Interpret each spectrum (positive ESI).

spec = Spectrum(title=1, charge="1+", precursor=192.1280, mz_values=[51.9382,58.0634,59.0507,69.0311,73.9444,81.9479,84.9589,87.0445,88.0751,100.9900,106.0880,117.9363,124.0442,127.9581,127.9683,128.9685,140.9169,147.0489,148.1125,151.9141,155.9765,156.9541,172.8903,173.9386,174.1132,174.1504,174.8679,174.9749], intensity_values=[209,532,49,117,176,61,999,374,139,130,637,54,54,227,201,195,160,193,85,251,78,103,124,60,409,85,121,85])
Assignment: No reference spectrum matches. No formula scored well. Observed at 4.6 min.

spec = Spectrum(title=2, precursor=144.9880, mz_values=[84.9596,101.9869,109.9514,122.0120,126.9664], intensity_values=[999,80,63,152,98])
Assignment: Likely inorganic or metal-containing ion. This scan alone may not settle the call. (p = 0.68). Observed at 6.1 min.

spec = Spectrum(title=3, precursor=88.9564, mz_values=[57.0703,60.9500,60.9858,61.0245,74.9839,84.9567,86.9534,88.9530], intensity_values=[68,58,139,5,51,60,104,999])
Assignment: Likely inorganic or metal-containing ion. (p = 0.80). Observed at 8.3 min.

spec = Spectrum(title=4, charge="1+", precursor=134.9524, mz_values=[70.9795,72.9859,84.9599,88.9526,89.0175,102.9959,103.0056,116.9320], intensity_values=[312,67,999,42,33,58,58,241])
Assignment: Likely inorganic or metal-containing ion. (p = 0.80). Observed at 4.7 min.

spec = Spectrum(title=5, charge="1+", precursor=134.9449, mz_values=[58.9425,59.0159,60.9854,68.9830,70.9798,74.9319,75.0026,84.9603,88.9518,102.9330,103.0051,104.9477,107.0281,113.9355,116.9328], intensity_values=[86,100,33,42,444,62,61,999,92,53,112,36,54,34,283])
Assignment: Likely inorganic or metal-containing ion. (p = 0.80). Observed at 7.1 min.

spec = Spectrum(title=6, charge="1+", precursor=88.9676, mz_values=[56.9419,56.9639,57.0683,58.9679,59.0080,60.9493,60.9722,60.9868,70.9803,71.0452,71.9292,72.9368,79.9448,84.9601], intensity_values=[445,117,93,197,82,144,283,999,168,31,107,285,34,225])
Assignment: Likely inorganic or metal-containing ion. (p = 0.80). Observed at 7.2 min.

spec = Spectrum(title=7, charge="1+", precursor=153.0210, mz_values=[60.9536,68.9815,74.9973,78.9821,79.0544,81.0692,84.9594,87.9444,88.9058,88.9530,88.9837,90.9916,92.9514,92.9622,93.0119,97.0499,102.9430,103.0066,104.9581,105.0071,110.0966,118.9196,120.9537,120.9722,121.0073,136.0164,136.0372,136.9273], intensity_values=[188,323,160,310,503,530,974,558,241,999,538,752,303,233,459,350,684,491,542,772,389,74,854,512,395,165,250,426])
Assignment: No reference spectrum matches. No formula scored well. Observed at 4.3 min.

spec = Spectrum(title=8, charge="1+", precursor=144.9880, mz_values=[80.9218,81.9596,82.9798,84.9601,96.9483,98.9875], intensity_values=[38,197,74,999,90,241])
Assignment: Likely inorganic or metal-containing ion. (p = 0.80). Observed at 7.8 min.

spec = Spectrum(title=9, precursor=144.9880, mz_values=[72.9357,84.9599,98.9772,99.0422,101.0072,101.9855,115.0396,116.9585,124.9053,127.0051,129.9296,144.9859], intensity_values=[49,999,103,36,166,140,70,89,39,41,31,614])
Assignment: Likely inorganic or metal-containing ion. (p = 0.80). Observed at 8.4 min.

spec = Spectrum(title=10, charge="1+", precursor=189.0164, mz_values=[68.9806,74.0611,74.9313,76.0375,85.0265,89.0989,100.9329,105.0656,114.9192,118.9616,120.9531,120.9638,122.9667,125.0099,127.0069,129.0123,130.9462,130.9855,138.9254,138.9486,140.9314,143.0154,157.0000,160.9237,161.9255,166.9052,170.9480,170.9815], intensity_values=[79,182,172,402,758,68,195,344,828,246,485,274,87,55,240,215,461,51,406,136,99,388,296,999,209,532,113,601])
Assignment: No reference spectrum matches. No formula scored well. Neutral losses: C5H8 to 120.9531. Observed at 6.8 min.

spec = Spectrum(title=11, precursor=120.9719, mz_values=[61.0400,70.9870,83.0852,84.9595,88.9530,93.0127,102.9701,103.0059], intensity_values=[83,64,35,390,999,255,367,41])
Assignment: Likely inorganic or metal-containing ion. (p = 0.80). Observed at 5.9 min.

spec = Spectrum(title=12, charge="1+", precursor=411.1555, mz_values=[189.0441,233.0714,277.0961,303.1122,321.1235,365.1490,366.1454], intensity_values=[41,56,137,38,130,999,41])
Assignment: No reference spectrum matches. Ranked ion formulas (unconfirmed): C22H23N2O6+ (87% of fragment height). If right, neutral C22H22N2O6, [M+H]+. Assuming C22H23N2O6+: main product ions: 365.1490 C21H21N2O4+, 321.1235 C19H17N2O3+, 277.0961 C17H13N2O2+, 233.0714 C15H9N2O+. Neutral losses: CH2O2 to 365.1490. Observed at 7.0 min.

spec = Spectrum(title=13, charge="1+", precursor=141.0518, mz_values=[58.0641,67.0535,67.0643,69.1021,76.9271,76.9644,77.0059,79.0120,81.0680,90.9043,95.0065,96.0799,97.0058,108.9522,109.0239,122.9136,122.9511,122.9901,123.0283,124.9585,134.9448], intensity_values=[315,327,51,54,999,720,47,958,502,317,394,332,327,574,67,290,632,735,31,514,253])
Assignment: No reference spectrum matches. No formula scored well. Observed at 5.3 min.

spec = Spectrum(title=14, charge="1+", precursor=205.0978, mz_values=[84.9608,104.9587,117.0699,118.0657,127.0546,130.0670,132.0812,134.9432,138.9788,142.0639,144.0809,146.0601,147.0604,154.9771,158.9110,159.0906,170.0563,172.9853,187.0024,188.0712], intensity_values=[78,38,31,182,64,75,125,41,38,88,328,999,54,90,58,105,49,236,46,806], assignment=["","","","C8H8N+ (*c1c[nH]c2ccccc12)","C10H7+ (CH6N2O2 lost)","","C9H10N+ (*Cc1c[nH]c2ccccc12)","","","","C10H10N+ (CH3NO2 lost)","C9H8NO+ (C2H5NO lost)","","","","","","","","C11H10NO2+ (NH3 lost)"])
Assignment: [M+H]+ of C11H12N2O2, probably Tryptophan, NC(Cc1c[nH]c2ccccc12)C(=O)O. Likely class: Indoles and derivatives. (p = 0.81). Observed at 5.5 min.
Candidates for C11H12N2O2 [M+H]+, with the chance of each: Tryptophan, NC(Cc1c[nH]c2ccccc12)C(=O)O 0.81 | something else 0.19

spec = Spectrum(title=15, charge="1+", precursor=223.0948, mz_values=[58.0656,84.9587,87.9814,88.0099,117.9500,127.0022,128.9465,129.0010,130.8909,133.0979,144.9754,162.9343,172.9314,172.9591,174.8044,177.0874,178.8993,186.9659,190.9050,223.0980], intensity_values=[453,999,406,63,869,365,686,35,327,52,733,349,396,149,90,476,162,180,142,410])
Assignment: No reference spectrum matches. No formula scored well. Observed at 6.2 min.

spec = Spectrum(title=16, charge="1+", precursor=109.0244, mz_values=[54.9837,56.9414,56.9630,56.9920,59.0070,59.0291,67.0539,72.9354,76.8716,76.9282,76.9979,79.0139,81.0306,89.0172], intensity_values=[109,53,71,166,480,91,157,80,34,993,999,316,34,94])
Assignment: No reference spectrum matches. No formula scored well. Neutral losses: CH2O to 79.0139, CH4O to 76.9979. Observed at 7.7 min.

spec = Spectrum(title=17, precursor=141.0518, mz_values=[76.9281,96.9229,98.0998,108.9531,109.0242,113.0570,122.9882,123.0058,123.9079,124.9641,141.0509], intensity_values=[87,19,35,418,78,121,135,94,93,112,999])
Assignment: Tentative composition C5H10NaO3+. Observed at 4.7 min.

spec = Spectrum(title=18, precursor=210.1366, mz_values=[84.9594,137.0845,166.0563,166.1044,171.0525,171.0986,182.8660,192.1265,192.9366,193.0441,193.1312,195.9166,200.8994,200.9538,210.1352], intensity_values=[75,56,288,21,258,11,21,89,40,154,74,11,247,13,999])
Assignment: Tentative composition C9H16N5O+. This scan alone may not settle the call. Observed at 7.5 min.

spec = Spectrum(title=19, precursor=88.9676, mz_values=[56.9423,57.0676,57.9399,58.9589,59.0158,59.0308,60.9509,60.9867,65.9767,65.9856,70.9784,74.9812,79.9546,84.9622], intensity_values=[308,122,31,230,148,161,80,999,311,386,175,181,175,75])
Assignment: Likely inorganic or metal-containing ion. This scan alone may not settle the call. (p = 0.69). Observed at 6.1 min.

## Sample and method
Species: Mus musculus
MS platform: 6545 Q-TOF LC/MS
Health: ARDS model
Latitude and longitude as deposited: 40.00 N, 83.02 W
Extract: chloroform-methanol-water (1:3:1)
Treatment: LPS ARDS plus IL4 engineered EVs
Material: bronchoalveolar lavage fluid
Title: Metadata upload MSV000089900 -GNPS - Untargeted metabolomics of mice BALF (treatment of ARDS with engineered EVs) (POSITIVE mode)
